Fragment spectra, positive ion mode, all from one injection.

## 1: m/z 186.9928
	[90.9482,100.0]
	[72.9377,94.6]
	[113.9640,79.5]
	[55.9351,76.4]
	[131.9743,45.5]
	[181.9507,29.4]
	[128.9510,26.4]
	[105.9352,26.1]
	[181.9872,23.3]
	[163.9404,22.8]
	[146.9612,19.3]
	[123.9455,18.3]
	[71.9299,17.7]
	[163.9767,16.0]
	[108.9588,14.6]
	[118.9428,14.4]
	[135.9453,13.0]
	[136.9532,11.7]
Reads as inorganic or metal-containing ion. Observed at 20 s.

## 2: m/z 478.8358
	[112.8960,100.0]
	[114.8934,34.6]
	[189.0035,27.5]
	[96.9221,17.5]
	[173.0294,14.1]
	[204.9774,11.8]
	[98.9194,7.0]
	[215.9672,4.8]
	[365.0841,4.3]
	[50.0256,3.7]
Reads as inorganic or metal-containing ion. Observed at 36 s.

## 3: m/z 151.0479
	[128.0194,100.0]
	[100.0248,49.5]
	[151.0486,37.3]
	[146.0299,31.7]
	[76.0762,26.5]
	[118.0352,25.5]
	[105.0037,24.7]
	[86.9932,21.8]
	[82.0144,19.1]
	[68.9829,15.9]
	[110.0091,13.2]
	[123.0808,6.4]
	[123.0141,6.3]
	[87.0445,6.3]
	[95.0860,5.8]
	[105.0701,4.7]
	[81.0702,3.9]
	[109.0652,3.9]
Best ion formula, uncertain: C5H8N2NaO2+. This ion alone may not settle the call. Much of the strong signal is not assigned to this ion. Observed at 41 s.

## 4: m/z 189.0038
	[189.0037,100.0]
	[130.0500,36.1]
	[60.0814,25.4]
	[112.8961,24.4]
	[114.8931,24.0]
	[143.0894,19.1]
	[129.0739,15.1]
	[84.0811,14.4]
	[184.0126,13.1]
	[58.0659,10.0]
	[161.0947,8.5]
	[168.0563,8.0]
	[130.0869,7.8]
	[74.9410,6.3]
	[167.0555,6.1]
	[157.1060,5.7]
No confident formula. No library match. Observed at 41 s.

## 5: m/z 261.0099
	[181.0531,100.0] (C6H13O4S+ loss of SO3)
	[261.0099,77.3] (precursor)
	[144.1019,69.7]
	[81.0341,35.2] (C5H5O+ loss of CH8O6S2)
	[99.0445,27.1] (C5H7O2+ loss of CH6O5S2)
	[118.0866,19.3]
	[85.0287,14.1] (C4H5O2+ loss of C2H8O5S2)
	[69.0340,13.5] (C4H5O+ loss of C2H8O6S2)
	[98.9842,11.4]
	[83.0497,10.2] (C5H7O+ loss of CH6O6S2)
	[100.0523,9.6]
	[223.9383,9.3]
	[71.0498,8.0] (C4H7O+ loss of C2H6O6S2)
	[82.0417,7.7]
	[61.0112,7.4] (C2H5S+ loss of C4H8O7S)
	[127.0392,7.1] (C6H7O3+ loss of H6O4S2)
	[142.9381,6.2]
	[81.9709,4.7]
Best ion formula, uncertain: C6H13O7S2+. This ion alone may not settle the call. Observed at 45 s.

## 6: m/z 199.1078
	[199.1079,100.0] (precursor)
	[74.0970,52.4] (C4H12N+ loss of C5H3NO3)
	[139.0867,42.7] (C7H11N2O+ loss of C2H4O2)
	[110.0842,39.8]
	[100.0761,16.4] (C5H10NO+ loss of C4H5NO2)
	[99.0444,9.2] (C5H7O2+ loss of C4H8N2O)
	[69.0342,6.8] (C4H5O+ loss of C5H10N2O2)
	[81.0341,6.2] (C5H5O+ loss of C4H10N2O2)
	[71.0499,4.9] (C4H7O+ loss of C5H8N2O2)
	[83.0860,3.6] (C6H11+ loss of C3H4N2O3)
	[72.0449,3.3] (C3H6NO+ loss of C6H9NO2)
	[57.0342,3.3] (C3H5O+ loss of C6H10N2O2)
	[181.0526,2.9]
	[109.0767,2.5] (C6H9N2+ loss of C3H6O3)
	[111.0922,2.2] (C6H11N2+ loss of C3H4O3)
	[167.0822,2.1] (C8H11N2O2+ loss of CH4O)
	[55.0549,2.0]
	[117.0549,1.7]
C9H15N2O3+; most likely C9H14N2O3 as [M+H]+. No structure assigned. Observed at 46 s.

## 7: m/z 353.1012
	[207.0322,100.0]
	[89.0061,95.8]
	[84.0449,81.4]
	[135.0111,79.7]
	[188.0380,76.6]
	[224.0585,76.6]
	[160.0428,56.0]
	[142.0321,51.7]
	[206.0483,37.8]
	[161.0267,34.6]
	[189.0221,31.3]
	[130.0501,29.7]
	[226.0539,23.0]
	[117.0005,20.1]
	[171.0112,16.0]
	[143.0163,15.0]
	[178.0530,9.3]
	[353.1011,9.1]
Losses from the precursor: C5H7NO3 to 224.0585. By mass alone: 130.0501 C5H8NO3+, 84.0449 C4H6NO+. No confident formula. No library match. Observed at 48 s.

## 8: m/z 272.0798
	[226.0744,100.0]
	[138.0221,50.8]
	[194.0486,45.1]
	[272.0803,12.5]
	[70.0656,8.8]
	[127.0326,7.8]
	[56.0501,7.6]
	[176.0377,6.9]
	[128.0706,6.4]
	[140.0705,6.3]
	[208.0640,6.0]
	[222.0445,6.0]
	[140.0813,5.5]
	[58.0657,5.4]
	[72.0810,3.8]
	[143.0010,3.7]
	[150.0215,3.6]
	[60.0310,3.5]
Losses from the precursor: CH2O2 to 226.0744. Tentative formulas, best first: C8H18NO7S+ (score 0.66, explains 72%). If right, neutral C8H17NO7S, [M+H]+. Assuming C8H18NO7S+: main product ions: 226.0744 C7H16NO5S+, 222.0445 C7H12NO5S+, 208.0640 C7H14NO4S+, 194.0486 C6H12NO4S+, 176.0377 C6H10NO3S+, 140.0705 C7H10NO2+, 138.0221 C3H8NO3S+, 128.0706 C6H10NO2+, 70.0656 C4H8N+, 58.0657 C3H8N+, 56.0501 C3H6N+. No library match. Observed at 48 s.

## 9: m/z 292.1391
	[128.0708,100.0] (C6H10NO2+ loss of C6H12O5)
	[100.0761,20.1] (C5H10NO+ loss of C7H12O6)
	[117.0549,16.2] (C5H9O3+ loss of C7H13NO4)
	[186.1124,12.2] (C9H16NO3+ loss of C3H6O4)
	[260.1132,9.5] (C11H18NO6+ loss of CH4O)
	[232.1182,7.0] (C10H18NO5+ loss of C2H4O2)
	[214.1066,5.3]
	[85.0289,4.9] (C4H5O2+)
	[70.0659,4.3] (C4H8N+)
	[145.0499,3.6]
	[60.0815,3.0]
	[84.0813,2.5]
	[117.9595,2.3]
	[130.0498,2.2]
	[228.0861,2.2]
	[114.0552,2.0]
	[89.0237,1.8]
	[170.0808,1.8]
C12H22NO7+; most likely C12H21NO7 as [M+H]+. No structure assigned. Observed at 49 s.

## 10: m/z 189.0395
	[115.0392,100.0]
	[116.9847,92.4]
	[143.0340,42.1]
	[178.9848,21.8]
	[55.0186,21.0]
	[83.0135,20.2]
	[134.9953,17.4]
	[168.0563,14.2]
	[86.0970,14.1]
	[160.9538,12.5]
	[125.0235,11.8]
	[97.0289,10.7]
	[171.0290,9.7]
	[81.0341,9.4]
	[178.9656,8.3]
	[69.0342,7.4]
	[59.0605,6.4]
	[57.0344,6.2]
Losses from the precursor: CH2O2 to 143.0340, CH2O2 + H2O to 125.0235, C2H2O3 to 115.0392. By mass alone: 171.0290 C7H7O5+, 143.0340 C6H7O4+, 125.0235 C6H5O3+, 115.0392 C5H7O3+, 97.0289 C5H5O2+, 81.0341 C5H5O+. No confident formula. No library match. Observed at 53 s.

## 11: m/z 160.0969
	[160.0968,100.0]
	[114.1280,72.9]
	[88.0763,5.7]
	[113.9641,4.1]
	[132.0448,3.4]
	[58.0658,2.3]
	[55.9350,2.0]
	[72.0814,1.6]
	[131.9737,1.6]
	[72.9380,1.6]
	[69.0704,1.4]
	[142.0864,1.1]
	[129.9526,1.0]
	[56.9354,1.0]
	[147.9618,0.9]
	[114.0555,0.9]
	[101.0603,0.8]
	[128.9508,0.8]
By mass alone: 88.0763 C4H10NO+. No confident formula. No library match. Observed at 56 s.

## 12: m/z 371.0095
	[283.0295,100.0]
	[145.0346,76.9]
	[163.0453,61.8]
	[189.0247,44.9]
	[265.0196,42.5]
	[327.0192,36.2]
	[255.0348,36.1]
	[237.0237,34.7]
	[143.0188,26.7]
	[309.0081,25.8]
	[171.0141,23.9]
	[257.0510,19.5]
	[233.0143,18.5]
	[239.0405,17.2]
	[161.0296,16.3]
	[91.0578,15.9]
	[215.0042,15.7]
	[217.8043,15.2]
Losses from the precursor: CO2 to 327.0192. No confident formula. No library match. Observed at 58 s.

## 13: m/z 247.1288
	[72.0814,100.0] (C4H10N+ valine immonium)
	[118.0865,47.9] (C5H12NO2+ (piece *NC(C(=O)O)C(C)C))
	[84.0450,47.6] (C4H6NO+ loss of C6H13NO4)
	[184.0969,23.0] (C9H14NO3+ loss of CH5NO2)
	[130.0500,14.9] (C5H8NO3+ (piece *C(=O)CCC(N)C(=O)O))
	[230.1019,11.6] (C10H16NO5+ loss of NH3)
	[156.1019,5.3] (C8H14NO2+ loss of C2H5NO3)
	[247.1285,4.9] (precursor)
	[55.0551,2.5]
	[229.1199,1.6]
	[102.0551,1.2]
[M+H]+ of C10H18N2O5, probably gamma-glutamylvaline, CC(C)C(NC(=O)CCC(N)C(=O)O)C(=O)O. Observed at 59 s.
Chance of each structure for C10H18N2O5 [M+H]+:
- 0.71 gamma-glutamylvaline, CC(C)C(NC(=O)CCC(N)C(=O)O)C(=O)O
- 0.04 2-amino-5-[[(1S)-1-carboxybutyl]amino]-5-oxopentanoic acid, CCCC(NC(=O)CCC(N)C(=O)O)C(=O)O
- 0.25 something else

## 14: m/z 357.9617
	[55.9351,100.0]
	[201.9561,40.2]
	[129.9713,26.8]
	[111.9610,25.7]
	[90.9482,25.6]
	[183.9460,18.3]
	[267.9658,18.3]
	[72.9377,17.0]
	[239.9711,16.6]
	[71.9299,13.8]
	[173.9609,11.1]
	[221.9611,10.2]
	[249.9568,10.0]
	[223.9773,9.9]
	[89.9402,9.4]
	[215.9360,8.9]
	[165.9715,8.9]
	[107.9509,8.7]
Reads as inorganic or metal-containing ion. Observed at 59 s.

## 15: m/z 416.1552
	[120.0811,100.0] (C8H10N+)
	[254.1017,23.1]
	[127.0398,9.5] (C6H7O3+)
	[182.9777,8.7] (C3H3O9+)
	[85.0289,7.2] (C4H5O2+)
	[236.9527,6.9]
	[116.9662,6.5]
	[344.6949,5.9]
	[123.8368,5.4]
	[87.9887,5.3]
	[61.9612,5.0]
Best ion formula, uncertain: C18H26NO10+. Observed at 61 s.

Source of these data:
Source given for the study: environmental samples
Acquired on: Q Exactive HF
Preparation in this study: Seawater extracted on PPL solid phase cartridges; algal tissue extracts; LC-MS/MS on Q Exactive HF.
Setting: kelp forest site 1
Material: algal tissue extract
Title: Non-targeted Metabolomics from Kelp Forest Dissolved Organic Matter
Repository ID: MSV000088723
